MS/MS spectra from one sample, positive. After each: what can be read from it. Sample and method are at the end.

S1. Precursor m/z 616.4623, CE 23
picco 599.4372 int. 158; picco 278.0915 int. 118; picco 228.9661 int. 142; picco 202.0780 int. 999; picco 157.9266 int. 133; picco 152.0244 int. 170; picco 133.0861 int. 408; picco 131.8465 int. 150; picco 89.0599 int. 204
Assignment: Tentative composition C30H66NO11+. Retention time: 27.0 min.

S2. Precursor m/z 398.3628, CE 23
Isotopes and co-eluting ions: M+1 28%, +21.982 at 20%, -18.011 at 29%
picco 398.3627 int. 999 "C24H48NO3+ precursor"; picco 380.3522 int. 541 "C24H46NO2+ (loss of H2O)"; picco 338.3919 int. 18; picco 323.2936 int. 65 "C21H39O2+ (loss of C3H9NO)"; picco 258.0574 int. 18; picco 228.9637 int. 32; picco 217.2484 int. 15; picco 155.0154 int. 19; picco 134.1175 int. 566 "C6H16NO2+"; picco 116.1070 int. 399 "C6H14NO+"; picco 98.0963 int. 52 "C6H12N+"; picco 76.8770 int. 16; picco 66.0194 int. 20
Assignment: Tentatively the lipid FA 18:1 amide of diisopropanolamine (C24H47NO3, [M+H]+). Estimated probability 0.62. Retention time: 27.1 min.

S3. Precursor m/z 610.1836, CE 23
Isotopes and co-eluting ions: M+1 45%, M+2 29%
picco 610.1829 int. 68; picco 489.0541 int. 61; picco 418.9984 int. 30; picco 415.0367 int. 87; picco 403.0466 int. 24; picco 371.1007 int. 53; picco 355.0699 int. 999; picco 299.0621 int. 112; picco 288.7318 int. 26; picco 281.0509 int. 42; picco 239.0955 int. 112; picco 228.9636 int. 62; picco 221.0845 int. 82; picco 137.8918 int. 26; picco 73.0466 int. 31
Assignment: Reads as siloxane background ion. Estimated probability 0.95. Retention time: 27.1 min.

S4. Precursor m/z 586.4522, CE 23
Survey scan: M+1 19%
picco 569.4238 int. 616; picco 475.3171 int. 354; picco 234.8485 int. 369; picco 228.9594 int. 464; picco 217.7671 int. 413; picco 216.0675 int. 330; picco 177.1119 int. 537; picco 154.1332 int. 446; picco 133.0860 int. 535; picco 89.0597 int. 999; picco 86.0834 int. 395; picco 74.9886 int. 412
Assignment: Tentative composition C29H64NO10+. Retention time: 27.1 min.

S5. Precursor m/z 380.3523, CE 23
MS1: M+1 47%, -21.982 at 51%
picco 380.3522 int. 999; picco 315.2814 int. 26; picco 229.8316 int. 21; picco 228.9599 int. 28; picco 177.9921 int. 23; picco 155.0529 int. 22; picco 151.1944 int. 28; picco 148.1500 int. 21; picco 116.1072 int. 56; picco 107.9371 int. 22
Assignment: Tentative composition C24H46NO2+. A better scan would help confirm this. Retention time: 27.1 min.

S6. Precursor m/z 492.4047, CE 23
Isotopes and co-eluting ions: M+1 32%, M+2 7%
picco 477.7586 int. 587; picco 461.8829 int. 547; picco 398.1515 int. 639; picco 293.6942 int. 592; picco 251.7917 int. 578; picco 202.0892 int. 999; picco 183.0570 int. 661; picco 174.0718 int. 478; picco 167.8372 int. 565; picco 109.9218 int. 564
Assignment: Tentative composition C30H54NO4+. A better scan would help confirm this. Much of the strong signal is not assigned to this ion. Retention time: 27.1 min.

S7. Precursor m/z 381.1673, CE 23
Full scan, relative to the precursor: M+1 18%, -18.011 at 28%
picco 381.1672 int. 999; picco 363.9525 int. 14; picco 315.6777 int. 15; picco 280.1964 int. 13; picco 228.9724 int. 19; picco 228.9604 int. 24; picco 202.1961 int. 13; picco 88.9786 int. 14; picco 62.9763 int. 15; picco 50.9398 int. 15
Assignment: Tentative composition C21H26NaO5+. Retention time: 27.1 min.

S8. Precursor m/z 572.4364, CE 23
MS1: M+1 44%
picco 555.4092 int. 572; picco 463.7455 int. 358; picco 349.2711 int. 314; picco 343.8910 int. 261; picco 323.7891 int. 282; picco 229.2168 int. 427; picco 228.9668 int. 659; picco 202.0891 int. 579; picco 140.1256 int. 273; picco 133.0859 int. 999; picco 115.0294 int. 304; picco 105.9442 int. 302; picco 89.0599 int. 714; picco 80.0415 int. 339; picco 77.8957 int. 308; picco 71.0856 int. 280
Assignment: Tentative composition C28H62NO10+. Much of the strong signal is not assigned to this ion. Retention time: 27.1 min.

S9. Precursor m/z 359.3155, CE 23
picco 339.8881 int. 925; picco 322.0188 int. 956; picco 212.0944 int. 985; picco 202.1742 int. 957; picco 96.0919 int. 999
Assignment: Tentative composition C21H43O4+. Another ion of the same compound would help confirm this. Much of the strong signal is not assigned to this ion. The spectrum may be mixed. Retention time: 27.2 min.

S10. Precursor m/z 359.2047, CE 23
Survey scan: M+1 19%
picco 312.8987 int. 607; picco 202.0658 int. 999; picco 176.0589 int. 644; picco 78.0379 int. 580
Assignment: Tentative composition C21H28NO4+. What was isolated is the M+1 isotope of that ion. Retention time: 27.2 min.

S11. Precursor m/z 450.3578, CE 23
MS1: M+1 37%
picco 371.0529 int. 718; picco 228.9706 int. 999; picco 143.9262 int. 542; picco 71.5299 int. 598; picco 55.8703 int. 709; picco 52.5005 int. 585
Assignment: Tentative composition C27H48NO4+. Much of the strong signal is not assigned to this ion. Retention time: 27.2 min.

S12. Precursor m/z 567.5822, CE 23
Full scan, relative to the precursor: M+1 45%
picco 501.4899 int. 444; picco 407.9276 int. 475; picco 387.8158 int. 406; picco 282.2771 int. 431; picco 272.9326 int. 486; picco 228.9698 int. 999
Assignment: Reads as inorganic or metal-containing ion. Estimated probability 0.65. Retention time: 27.2 min.

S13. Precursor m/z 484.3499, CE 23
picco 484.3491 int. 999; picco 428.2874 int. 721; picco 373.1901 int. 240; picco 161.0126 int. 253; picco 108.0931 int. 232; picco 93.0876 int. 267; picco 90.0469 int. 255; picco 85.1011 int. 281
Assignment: Tentative composition C31H47O4+. What was isolated is the M+1 isotope of that ion. The spectrum may be mixed. Retention time: 27.2 min.

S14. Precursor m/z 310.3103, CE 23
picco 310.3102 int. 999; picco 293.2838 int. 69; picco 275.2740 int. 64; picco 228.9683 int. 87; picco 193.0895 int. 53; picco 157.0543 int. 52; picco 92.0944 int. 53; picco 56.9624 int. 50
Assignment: Tentative composition C20H40NO+. Retention time: 27.2 min.

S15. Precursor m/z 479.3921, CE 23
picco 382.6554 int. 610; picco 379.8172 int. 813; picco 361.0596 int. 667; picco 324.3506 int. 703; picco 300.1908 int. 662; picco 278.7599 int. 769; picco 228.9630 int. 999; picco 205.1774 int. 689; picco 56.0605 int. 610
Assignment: Tentative composition C29H52NO4+. What was isolated is the M+1 isotope of that ion. Retention time: 27.3 min.

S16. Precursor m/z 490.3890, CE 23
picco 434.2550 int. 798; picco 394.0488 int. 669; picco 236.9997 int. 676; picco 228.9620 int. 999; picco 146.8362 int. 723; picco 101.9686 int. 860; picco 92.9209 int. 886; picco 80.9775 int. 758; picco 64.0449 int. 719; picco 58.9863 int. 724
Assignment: Tentative composition C30H52NO4+. The spectrum may be mixed. Retention time: 27.3 min.

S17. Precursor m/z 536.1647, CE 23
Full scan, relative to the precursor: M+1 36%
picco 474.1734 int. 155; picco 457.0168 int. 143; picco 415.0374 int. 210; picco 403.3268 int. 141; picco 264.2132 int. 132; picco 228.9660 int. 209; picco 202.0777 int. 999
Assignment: Reads as siloxane background ion. A better scan would help confirm this. Estimated probability 0.93. Retention time: 27.3 min.

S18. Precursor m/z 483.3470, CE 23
picco 483.3460 int. 524 "C31H47O4+ precursor"; picco 427.2845 int. 556 "C27H39O4+ (loss of C4H8)"; picco 228.9622 int. 383; picco 202.0781 int. 999 "C16H10+•"; picco 136.0397 int. 129; picco 58.0638 int. 147
Assignment: Tentative composition C31H47O4+. A better scan would help confirm this. Estimated probability 0.77. The spectrum may be mixed. Retention time: 27.3 min.

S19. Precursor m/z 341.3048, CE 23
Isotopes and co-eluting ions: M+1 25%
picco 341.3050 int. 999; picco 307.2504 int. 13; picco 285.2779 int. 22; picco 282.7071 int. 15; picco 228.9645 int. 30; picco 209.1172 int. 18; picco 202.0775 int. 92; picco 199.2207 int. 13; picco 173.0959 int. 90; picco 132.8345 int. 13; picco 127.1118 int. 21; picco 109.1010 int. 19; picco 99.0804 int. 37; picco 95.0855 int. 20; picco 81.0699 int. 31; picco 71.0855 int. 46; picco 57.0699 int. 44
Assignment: Composition C21H41O3+; not identified further. A better scan would help confirm this. Retention time: 27.3 min.

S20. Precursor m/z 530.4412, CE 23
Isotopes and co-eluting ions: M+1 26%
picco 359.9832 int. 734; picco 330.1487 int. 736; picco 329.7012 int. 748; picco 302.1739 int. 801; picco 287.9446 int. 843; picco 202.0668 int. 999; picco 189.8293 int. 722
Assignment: Tentative composition C30H60NO6+. A better scan would help confirm this. Much of the strong signal is not assigned to this ion. Retention time: 27.3 min.

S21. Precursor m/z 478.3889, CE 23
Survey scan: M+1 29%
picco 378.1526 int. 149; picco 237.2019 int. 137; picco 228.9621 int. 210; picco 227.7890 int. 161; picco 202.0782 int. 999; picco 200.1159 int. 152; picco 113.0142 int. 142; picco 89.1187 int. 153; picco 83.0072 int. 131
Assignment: Tentative composition C29H52NO4+. Much of the strong signal is not assigned to this ion. Retention time: 27.3 min.

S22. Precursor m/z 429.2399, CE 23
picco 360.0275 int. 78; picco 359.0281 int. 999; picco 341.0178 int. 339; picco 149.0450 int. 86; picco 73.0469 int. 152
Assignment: Reads as siloxane background ion. Estimated probability 0.95. The spectrum may be mixed. Retention time: 27.3 min.

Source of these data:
Organism: Homo sapiens
Mass spectrometer: Thermo Orbitrap Exploris 240
This injection: time: 72 hours post infection; strain: HFF-hTERT fibroblasts; treatment: HCMV infection (TB40/E-GFP); material: cultured fibroblast cells; sample source: Primary human fibroblast cells (HFF)
Study: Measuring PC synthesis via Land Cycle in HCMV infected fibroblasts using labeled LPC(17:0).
